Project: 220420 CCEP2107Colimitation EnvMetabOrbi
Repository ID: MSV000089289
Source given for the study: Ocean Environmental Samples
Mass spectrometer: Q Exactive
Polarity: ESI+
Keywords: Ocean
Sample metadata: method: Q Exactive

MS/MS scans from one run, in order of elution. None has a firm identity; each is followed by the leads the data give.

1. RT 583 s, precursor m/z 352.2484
81.070 <339> C6H9+; 95.086 <386> C7H11+; 107.086 <168> C8H11+; 109.101 <319> C8H13+; 215.143 <168>; 285.185 <209> C19H25O2+ loss of CH9NO2; 299.200 <197> C20H27O2+ loss of 2 H2O + NH3; 317.211 <999> C20H29O3+ loss of H2O + NH3; 335.222 <645> C20H31O4+ loss of NH3; 335.294 <421>.
-> The ion is C20H34NO4+. A better scan would help confirm this.

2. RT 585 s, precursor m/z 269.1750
95.086 <145> C7H11+ loss of C8H14O4; 107.086 <122> C8H11+ loss of C7H14O4; 109.101 <250> C8H13+ loss of C7H12O4; 135.080 <136> C9H11O+ loss of C6H14O3; 139.075 <131> C8H11O2+ loss of C7H14O2; 149.133 <149> C11H17+ loss of C4H8O4; 151.148 <135> C11H19+ loss of C4H6O4; 195.138 <999> C12H19O2+ loss of C3H6O2; 209.133 <168>; 251.201 <113>.
-> Ion C15H25O4+, likely [M+H]+ of C15H24O4; structure open.

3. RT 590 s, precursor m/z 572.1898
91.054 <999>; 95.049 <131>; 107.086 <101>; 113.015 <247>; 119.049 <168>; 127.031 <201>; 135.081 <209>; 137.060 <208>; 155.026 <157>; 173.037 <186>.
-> Fragments with one fitting formula: 137.060 C8H9O2+, 135.081 C9H11O+, 107.086 C8H11+, 95.049 C6H7O+, 91.054 C7H7+. Commonly read as 91.054 (benzyl or tropylium), though other structures fit. Tentative formulas, best first: C25H35NO12P+ 0.30. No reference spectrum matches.

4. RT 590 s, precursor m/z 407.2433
95.086 <108> C7H11+; 107.086 <121> C8H11+; 203.107 <103> C13H15O2+; 231.102 <99> C14H15O3+ loss of C9H20O3; 287.128 <290>; 301.180 <389> C19H25O3+ loss of C4H10O3; 329.212 <331> C21H29O3+ loss of C2H6O3; 339.196 <176> C22H27O3+ loss of CH8O3; 357.207 <999> C22H29O4+ loss of CH6O2; 375.219 <111>.
-> Ion C23H35O6+, likely [M+H]+ of C23H34O6; structure open.

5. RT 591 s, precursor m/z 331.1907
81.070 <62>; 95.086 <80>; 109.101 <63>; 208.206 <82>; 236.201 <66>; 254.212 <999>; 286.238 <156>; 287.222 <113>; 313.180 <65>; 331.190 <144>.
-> Ion formula probably C20H27O4+. Much of the strong signal is not assigned to this ion.

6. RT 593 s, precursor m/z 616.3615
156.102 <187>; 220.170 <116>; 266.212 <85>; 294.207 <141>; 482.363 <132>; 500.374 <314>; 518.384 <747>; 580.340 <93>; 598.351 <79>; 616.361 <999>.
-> Neutral losses: H2O to 598.351, 2 H2O to 580.340, H3PO4 to 518.384. Fragments with one fitting formula: 156.102 C8H14NO2+. Tentative formulas, best first: C33H55KNO7+ 0.24. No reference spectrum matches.

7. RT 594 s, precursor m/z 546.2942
81.070 <79> C6H9+; 85.101 <65> C6H13+; 95.086 <147> C7H11+; 97.101 <51> C7H13+; 109.101 <93> C8H13+; 111.117 <47> C8H15+; 123.117 <62> C9H15+; 211.206 <213> C14H27O+; 285.243 <999> C17H33O3+; 303.253 <105> C17H35O4+.
-> A weak lead: SQMG 14:0, C23H44O11S, [M+NH4]+.

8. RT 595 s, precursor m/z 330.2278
109.101 <264> C8H13+; 119.086 <225> C9H11+; 141.127 <224> C9H17O+ loss of C8H15NO4; 175.112 <300> C12H15O+ loss of C5H17NO4; 202.122 <212>; 249.148 <522> C15H21O3+ loss of C2H11NO2; 277.216 <424>; 295.172 <255>; 295.227 <999>; 313.179 <559>.
-> Ion C17H32NO5+, likely [M+NH4]+ of C17H28O5; structure open. A better scan would help confirm this.

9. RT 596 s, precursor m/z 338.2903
89.060 <999>; 133.086 <424>; 195.123 <478> C8H19O5+ loss of C9H21N; 289.180 <220>; 303.159 <225>; 303.196 <234>; 303.232 <243>; 321.170 <543>; 321.206 <234>; 321.268 <327>.
-> Tentatively 2-[2-[2-(2-nonoxyethoxy)ethoxy]ethoxy]ethanol, CCCCCCCCCOCCOCCOCCOCCO or a related isomer (C17H36O5, [M+NH4]+).
Candidates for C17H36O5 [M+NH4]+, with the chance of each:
- 0.34 2-[2-[2-(2-nonoxyethoxy)ethoxy]ethoxy]ethanol, CCCCCCCCCOCCOCCOCCOCCO
- 0.66 not listed

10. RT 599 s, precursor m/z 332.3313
91.054 <207> C7H7+; 119.086 <999> C9H11+; 149.060 <404>; 181.086 <187>; 195.065 <118>; 199.097 <253>; 212.237 <206> C14H30N+ loss of C9H12; 255.159 <135>; 283.154 <130>; 332.332 <908> precursor.
-> Ion formula probably C23H42N+.

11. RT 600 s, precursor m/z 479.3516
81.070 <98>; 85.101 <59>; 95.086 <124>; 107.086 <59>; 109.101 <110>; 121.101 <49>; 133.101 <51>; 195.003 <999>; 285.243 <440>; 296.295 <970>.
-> Fragments with one fitting formula: 133.101 C10H13+, 109.101 C8H13+, 107.086 C8H11+, 95.086 C7H11+, 85.101 C6H13+, 81.070 C6H9+. No confident formula. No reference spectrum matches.

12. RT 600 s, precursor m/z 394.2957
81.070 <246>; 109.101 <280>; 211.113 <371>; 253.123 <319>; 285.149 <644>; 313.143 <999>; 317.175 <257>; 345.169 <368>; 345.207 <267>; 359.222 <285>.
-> Ion formula probably C23H40NO4+. Much of the strong signal is not assigned to this ion.

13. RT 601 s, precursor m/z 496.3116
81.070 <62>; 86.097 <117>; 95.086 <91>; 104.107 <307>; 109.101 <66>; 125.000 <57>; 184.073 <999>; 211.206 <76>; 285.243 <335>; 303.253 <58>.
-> Fragments with one fitting formula: 109.101 C8H13+, 104.107 C5H14NO+, 95.086 C7H11+, 86.097 C5H12N+, 81.070 C6H9+. Commonly read as 104.107 (choline), though other structures fit. No confident formula. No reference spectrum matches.

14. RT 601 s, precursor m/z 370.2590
88.076 <33>; 153.055 <33>; 181.050 <38>; 209.117 <673> C12H17O3+ loss of C8H19NO2; 237.112 <999>; 269.138 <381> C14H21O5+ loss of C6H15N; 293.175 <229> C17H25O4+ loss of C3H11NO; 325.201 <421> C18H29O5+ loss of C2H7N.
-> Ion formula probably C20H36NO5+.

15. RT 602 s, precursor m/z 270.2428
81.070 <147> C6H9+ loss of C10H23NO2; 83.086 <63> C6H11+ loss of C10H21NO2; 95.086 <159> C7H11+ loss of C9H21NO2; 97.101 <88> C7H13+ loss of C9H19NO2; 109.101 <81> C8H13+ loss of C8H19NO2; 121.101 <117> C9H13+ loss of C7H19NO2; 210.121 <102>; 238.217 <313> C15H28NO+ loss of CH4O; 253.216 <68> C16H29O2+ loss of NH3; 270.243 <999> precursor.
-> Ion C16H32NO2+, likely [M+H]+ of C16H31NO2; structure open.
Candidates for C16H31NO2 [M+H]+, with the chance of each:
- 0.11 COC(=O)CCCCCCCC=CCCCCCN (in silico)
- 0.89 not listed

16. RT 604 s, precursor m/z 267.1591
81.070 <213> C6H9+ loss of C9H14O4; 95.086 <262> C7H11+ loss of C8H12O4; 109.101 <195> C8H13+ loss of C7H10O4; 121.101 <177> C9H13+ loss of C6H10O4; 133.101 <164> C10H13+ loss of C5H10O4; 193.122 <743> C12H17O2+ loss of C3H6O2; 207.117 <163>; 211.075 <194>; 235.169 <201>; 250.217 <999>.
-> The ion is C15H23O4+.

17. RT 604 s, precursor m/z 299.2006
81.070 <240> C6H9+; 95.086 <235> C7H11+; 107.086 <246> C8H11+ loss of C12H16O2; 149.096 <653> C10H13O+ loss of C10H14O; 150.092 <801>; 225.128 <222> C16H17O+ loss of C4H10O; 239.143 <293> C17H19O+ loss of C3H8O; 249.186 <255> C16H25O2+ loss of C4H2; 267.138 <239>; 299.201 <999> precursor.
-> The ion is C20H27O2+.

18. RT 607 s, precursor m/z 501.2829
98.984 <75> H4O4P+; 117.055 <999> C5H9O3+; 155.011 <135> C3H8O5P+; 173.021 <40> C3H10O6P+; 197.021 <43> C5H10O6P+; 253.047 <75> C8H14O7P+; 311.258 <55> C19H35O3+ loss of C3H11O7P; 329.269 <226> C19H37O4+ loss of C3H9O6P.
-> A weak lead: LPG 16:0;O, C22H45O10P, [M+H]+.

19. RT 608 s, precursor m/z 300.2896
81.070 <355> C6H9+; 83.086 <381> C6H11+; 95.086 <404> C7H11+; 97.101 <390> C7H13+; 109.101 <295> C8H13+ loss of C10H25NO2; 135.117 <361> C10H15+ loss of C8H23NO2; 247.242 <321> C18H31+ loss of 2 H2O + NH3; 265.253 <316> C18H33O+ loss of H2O + NH3; 268.227 <999>; 282.279 <979> C18H36NO+ loss of H2O.
-> The ion is C18H38NO2+.

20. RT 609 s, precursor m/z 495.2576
166.069 <355> C9H12NS+; 194.084 <114> C13H10N2+•; 211.137 <84>; 227.064 <999> C13H11N2S+; 269.111 <575> C16H17N2S+; 285.126 <76>; 286.134 <127> C19H16N3+; 328.181 <196> C22H22N3+ loss of C9H13NS; 367.246 <148>; 495.258 <182> precursor.
-> Ion formula probably C31H35N4S+.

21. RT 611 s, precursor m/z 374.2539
107.086 <426> C8H11+; 135.081 <333> C9H11O+; 141.091 <999> C8H13O2+; 163.076 <706> C10H11O2+; 209.081 <550>; 209.154 <456> C13H21O2+ loss of C6H15NO4; 213.112 <247> C11H17O4+ loss of C8H19NO2; 237.148 <388>; 269.175 <593> C15H25O4+ loss of C4H11NO2; 297.170 <679> C16H25O5+ loss of C3H11NO.
-> Ion C19H36NO6+, likely [M+NH4]+ of C19H32O6; structure open.

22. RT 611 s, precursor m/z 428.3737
81.070 <93> C6H9+; 83.086 <69> C6H11+; 95.086 <102> C7H11+; 99.044 <148> C5H7O2+; 109.101 <65> C8H13+; 121.101 <134> C9H13+; 135.117 <84> C10H15+; 247.242 <74>; 309.279 <999> C20H37O2+ loss of C5H13NO2; 428.374 <533> precursor.
-> Ion C25H50NO4+, likely [M]+ of C25H50NO4; structure open.

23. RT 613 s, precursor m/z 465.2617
83.086 <100> C6H11+; 97.101 <79> C7H13+; 98.984 <80> H4O4P+; 117.055 <120> C5H9O3+; 121.101 <88> C9H13+; 137.000 <77> C3H6O4P+; 155.010 <233> C3H8O5P+; 253.048 <117> C8H14O7P+; 311.258 <999> C19H35O3+ loss of C3H7O5P; 465.269 <77>.
-> Ion formula probably C22H42O8P+.

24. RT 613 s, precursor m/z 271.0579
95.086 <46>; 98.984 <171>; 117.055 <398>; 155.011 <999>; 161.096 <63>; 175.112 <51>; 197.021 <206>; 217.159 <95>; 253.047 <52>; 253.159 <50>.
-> Tentative formulas, best first: C8H16O8P+ 0.85; C13H12NaO5+ 0.13. If right, neutral C8H15O8P, [M+H]+. Assuming C8H16O8P+: assigned ions: 253.047 C8H14O7P+, 197.021 C5H10O6P+, 155.011 C3H8O5P+, 117.055 C5H9O3+, 98.984 H4O4P+, 95.086 C7H11+. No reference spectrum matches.

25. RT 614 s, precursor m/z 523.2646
93.070 <53> C7H9+; 95.085 <60> C7H11+; 107.085 <80> C8H11+; 117.055 <154> C5H9O3+; 176.992 <236> C3H7NaO5P+; 195.003 <228> C3H9NaO6P+; 369.261 <159> C19H38NaO5+ loss of C3H7O5P; 381.330 <318>; 431.215 <124>; 523.262 <999> precursor.
-> Ion formula probably C22H45NaO10P+. Likely class: Glycerophospholipids. A better scan would help confirm this.

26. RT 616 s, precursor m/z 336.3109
85.101 <176> C6H13+; 89.060 <999>; 90.063 <133>; 133.086 <335>; 134.089 <78>; 151.097 <542> C6H15O4+ loss of C12H27N; 195.123 <64>; 213.185 <64>; 291.253 <381> C16H35O4+ loss of C2H7N; 336.315 <77> precursor.
-> [M+NH4]+ of C18H38O4; probably Triethylene Glycol Monododecyl Ether, CCCCCCCCCCCCOCCOCCOCCO or a near isomer.
Candidates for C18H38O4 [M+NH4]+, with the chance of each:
- 0.43 Triethylene Glycol Monododecyl Ether, CCCCCCCCCCCCOCCOCCOCCO
- 0.57 not listed

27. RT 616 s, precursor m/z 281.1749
75.044 <142> C3H7O2+; 119.086 <128> C9H11+ loss of C7H14O4; 165.091 <999> C10H13O2+ loss of C6H12O2; 189.127 <141> C13H17O+ loss of C3H8O3; 221.154 <285> C14H21O2+ loss of C2H4O2; 225.112 <337> C12H17O4+ loss of C4H8; 239.070 <293>; 249.148 <751>; 249.175 <669>; 281.174 <583> precursor.
-> Ion C16H25O4+, likely [M+H]+ of C16H24O4; structure open.

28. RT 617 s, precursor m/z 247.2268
85.101 <437> C6H13+ loss of C8H18O3; 89.060 <999>; 107.070 <634> C4H11O3+ loss of C10H20; 124.087 <484>; 145.101 <47>; 159.117 <47>; 201.164 <40>.
-> Tentatively 2-(2-decoxyethoxy)ethanol, CCCCCCCCCCOCCOCCO or a related isomer (C14H30O3, [M+H]+).
Candidates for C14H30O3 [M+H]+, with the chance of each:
- 0.61 2-(2-decoxyethoxy)ethanol, CCCCCCCCCCOCCOCCO
- 0.05 2-[2-(8-methylnonoxy)ethoxy]ethanol, CC(C)CCCCCCCOCCOCCO
- 0.34 not listed

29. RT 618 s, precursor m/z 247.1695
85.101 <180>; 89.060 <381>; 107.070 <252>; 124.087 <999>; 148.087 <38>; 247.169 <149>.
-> The ion is C16H23O2+.

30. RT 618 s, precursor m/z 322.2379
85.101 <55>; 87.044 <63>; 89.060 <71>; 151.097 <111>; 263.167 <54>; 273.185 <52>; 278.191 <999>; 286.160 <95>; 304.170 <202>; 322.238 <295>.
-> Ion C19H32NO3+, likely [M+NH4]+ of C19H28O3; structure open. Much of the strong signal is not assigned to this ion.

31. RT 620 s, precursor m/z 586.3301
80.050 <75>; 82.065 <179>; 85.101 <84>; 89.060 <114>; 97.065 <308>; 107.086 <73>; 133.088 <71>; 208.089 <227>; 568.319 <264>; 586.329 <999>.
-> Neutral losses: H2O to 568.319. Fragments with one fitting formula: 107.086 C8H11+, 97.065 C6H9O+, 89.060 C4H9O2+, 85.101 C6H13+, 82.065 C5H8N+, 80.050 C5H6N+. Commonly read as 89.060 (polyethylene glycol unit), though other structures fit. No confident formula. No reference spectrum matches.

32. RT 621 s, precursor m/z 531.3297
89.060 <999>; 93.070 <98> C7H9+; 95.086 <87> C7H11+; 107.086 <119> C8H11+; 109.102 <91> C8H13+; 119.086 <109> C9H11+; 121.101 <115> C9H13+; 145.101 <119> C11H13+; 145.123 <449> C8H17O2+; 173.132 <99> C13H17+.
-> Ion formula probably C29H48NaO7+.

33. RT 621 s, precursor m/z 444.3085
83.086 <180> C6H11+; 98.984 <96> H4O4P+; 101.096 <203> C6H13O+; 125.000 <38>; 143.011 <131> C2H8O5P+; 199.073 <999> C6H16O5P+; 243.100 <32>; 299.162 <793> C12H28O6P+ loss of C8H19NO; 399.251 <436> C18H40O7P+ loss of C2H7N.
-> Ion C20H47NO7P+, likely [M+NH4]+ of C20H43O7P; structure open.
Candidates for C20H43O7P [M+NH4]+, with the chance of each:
- 0.10 CCCCCCOCCOP(=O)(OCCOCCCC)OCCOCCCC (in silico)
- 0.90 not listed

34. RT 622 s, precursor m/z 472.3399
81.070 <38>; 95.085 <53> C7H11+; 107.086 <42> C8H11+; 109.101 <128> C8H13+; 119.086 <39>; 122.073 <51>; 137.096 <999> C9H13O+; 183.102 <76> C10H15O3+; 299.162 <50> C17H24NaO3+ loss of C10H23NO; 455.005 <281>.
-> Ion formula probably C27H47NNaO4+. This ion alone may not settle the call.
